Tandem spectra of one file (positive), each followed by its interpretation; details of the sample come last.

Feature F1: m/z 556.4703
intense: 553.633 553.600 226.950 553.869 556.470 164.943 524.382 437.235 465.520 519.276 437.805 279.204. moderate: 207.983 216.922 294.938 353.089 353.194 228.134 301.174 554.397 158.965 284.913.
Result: Tentative composition C34H63NNaO3+. This ion alone may not settle the call. Some main peaks are unassigned, so the spectrum may be mixed. Retention 718 s.

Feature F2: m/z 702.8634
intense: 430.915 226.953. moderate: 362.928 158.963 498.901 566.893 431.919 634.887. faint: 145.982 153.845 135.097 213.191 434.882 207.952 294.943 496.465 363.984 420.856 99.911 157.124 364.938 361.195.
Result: Probably not a sample metabolite as such: salt cluster ion, C10H6O16F6Na9+. Estimated probability 0.91. Retention 740 s.

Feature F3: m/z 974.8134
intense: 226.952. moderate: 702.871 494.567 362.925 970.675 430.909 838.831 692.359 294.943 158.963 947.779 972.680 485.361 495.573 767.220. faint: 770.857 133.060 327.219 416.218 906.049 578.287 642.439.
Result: Tentative composition C63H108NO6+. Some main peaks are unassigned, so the spectrum may be mixed. Retention 695 s.

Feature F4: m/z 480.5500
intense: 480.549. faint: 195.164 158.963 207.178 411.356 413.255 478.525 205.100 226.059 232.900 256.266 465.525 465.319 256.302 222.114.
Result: Tentative composition C33H70N+. A better scan would help confirm this. Retention 611 s.

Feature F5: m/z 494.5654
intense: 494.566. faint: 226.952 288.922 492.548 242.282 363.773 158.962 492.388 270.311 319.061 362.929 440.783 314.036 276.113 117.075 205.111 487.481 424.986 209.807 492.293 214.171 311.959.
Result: Tentative composition C34H72N+. A better scan would help confirm this. Retention 632 s.

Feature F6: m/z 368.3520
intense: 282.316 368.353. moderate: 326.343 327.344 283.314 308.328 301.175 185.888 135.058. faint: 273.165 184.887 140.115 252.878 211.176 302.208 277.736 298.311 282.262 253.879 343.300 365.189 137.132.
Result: Tentative composition C23H46NO2+. Estimated probability 0.65. Retention 669 s.
Annotated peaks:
326.343 C21H44NO+ (loss of C2H2O)
308.328 C21H42N+ (loss of C2H4O2)
298.311 C19H40NO+ (loss of C4H6O)
282.316 C19H40N+ (loss of C4H6O2)
137.132 C10H17+

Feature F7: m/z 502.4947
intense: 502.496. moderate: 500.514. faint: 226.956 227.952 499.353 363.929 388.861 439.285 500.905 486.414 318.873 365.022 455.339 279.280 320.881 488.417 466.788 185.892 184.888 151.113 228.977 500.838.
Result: Tentative composition C32H65NNaO+. This ion alone may not settle the call. Retention 683 s.

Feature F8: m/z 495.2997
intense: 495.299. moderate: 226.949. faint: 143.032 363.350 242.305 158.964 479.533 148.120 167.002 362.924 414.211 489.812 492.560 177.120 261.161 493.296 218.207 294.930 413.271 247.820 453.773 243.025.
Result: Ion formula C29H45NaO3P+; adduct and structure open. This ion alone may not settle the call. Retention 601 s.

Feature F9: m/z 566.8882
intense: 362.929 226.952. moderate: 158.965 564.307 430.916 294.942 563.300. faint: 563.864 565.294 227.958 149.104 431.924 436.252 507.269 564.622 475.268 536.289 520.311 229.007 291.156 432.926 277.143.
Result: Reads as inorganic or metal-containing ion. Estimated probability 0.80. Retention 660 s.

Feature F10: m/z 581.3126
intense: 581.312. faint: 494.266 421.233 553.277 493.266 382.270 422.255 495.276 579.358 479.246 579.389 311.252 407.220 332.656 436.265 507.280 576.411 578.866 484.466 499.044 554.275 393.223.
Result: Ion C35H41N4O4+, likely [M+H]+ of C35H40N4O4; structure open. A better scan would help confirm this. Estimated probability 0.74. Retention 433 s.
Annotated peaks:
581.312 precursor
553.277 C33H37N4O4+ (loss of C2H4)
507.280 C32H35N4O2+ (loss of C3H6O2)
495.276 C31H35N4O2+ (loss of C4H6O2)
494.266 C33H36NO3+ (loss of C2H5N3O)
479.246 C30H31N4O2+
436.265 C31H34NO+
393.223 C29H29O+

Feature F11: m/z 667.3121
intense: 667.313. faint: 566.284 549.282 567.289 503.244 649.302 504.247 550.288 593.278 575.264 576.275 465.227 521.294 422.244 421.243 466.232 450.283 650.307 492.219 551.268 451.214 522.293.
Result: Ion C38H43N4O7+, likely [M+H]+ of C38H42N4O7; structure open. Class: Tetrapyrroles and derivatives. Estimated probability 0.89. Retention 591 s.
Annotated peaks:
667.313 precursor
649.302 C38H41N4O6+ (loss of H2O)
593.278 C35H37N4O5+ (loss of C3H6O2)
575.264 C35H35N4O4+ (loss of C3H8O3)
567.289 C35H39N2O5+
551.268 C33H35N4O4+
492.219 C32H30NO4+
Ranked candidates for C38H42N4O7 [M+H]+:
44% C=Cc1c(C)c2cc3nc(c4c5nc(cc6[nH]c(cc1[nH]2)c(C)c6CC)C(C)=C5C(=O)OC4(O)C(=O)OCC)C(CCC(=O)OCC)C3C
6% COC(=O)CCC1=C(C)C2=NC1=CC1=NC(=Cc3[nH]c(c(=C(C)O)c3C)=CC3=NC(=C2)C(CCC(=O)OC)=C3C)C(C)=C1CCC(=O)OC
4% CCOC(=O)CC(O)=c1c(C)c2[nH]c1=CC1=NC(=CC3=NC(=CC4=NC(=C2)C(C)=C4CCC(=O)OC)C(CCC(=O)OC)=C3C)C(C)=C1C
46% none of these

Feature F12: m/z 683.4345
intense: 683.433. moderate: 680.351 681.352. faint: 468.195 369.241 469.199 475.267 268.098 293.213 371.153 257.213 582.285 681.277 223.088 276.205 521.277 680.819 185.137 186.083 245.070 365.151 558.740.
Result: Tentative composition C35H64NaO11+. This ion alone may not settle the call. Retention 365 s.

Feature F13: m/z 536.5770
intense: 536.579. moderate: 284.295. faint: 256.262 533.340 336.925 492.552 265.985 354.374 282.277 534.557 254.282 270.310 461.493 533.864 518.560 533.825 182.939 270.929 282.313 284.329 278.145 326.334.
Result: Tentative composition C36H74NO+. A better scan would help confirm this. Retention 728 s.

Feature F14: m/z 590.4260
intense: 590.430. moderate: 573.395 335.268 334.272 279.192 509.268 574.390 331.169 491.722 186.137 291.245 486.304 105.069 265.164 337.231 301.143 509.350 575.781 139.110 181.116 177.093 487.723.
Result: Tentative composition C31H60NO9+. A better scan would help confirm this. Retention 379 s.

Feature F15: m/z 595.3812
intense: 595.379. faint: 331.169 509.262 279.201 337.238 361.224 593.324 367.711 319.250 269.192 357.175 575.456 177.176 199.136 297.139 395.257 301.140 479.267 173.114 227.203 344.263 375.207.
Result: Tentative composition C31H56NaO9+. This ion alone may not settle the call. Retention 370 s.

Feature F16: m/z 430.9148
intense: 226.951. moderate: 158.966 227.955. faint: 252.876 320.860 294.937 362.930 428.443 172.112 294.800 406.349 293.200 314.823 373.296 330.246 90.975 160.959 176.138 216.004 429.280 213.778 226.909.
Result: Reads as inorganic or metal-containing ion. Estimated probability 0.80. Retention 641 s.

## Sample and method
Source: Cyanobacteria
Instrument: maXis
Preparation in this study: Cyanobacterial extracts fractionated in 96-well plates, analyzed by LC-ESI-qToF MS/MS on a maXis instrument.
Sample: method: LC-ESI-qToF MS/MS, maXis
Study: Cyanobacteria
MassIVE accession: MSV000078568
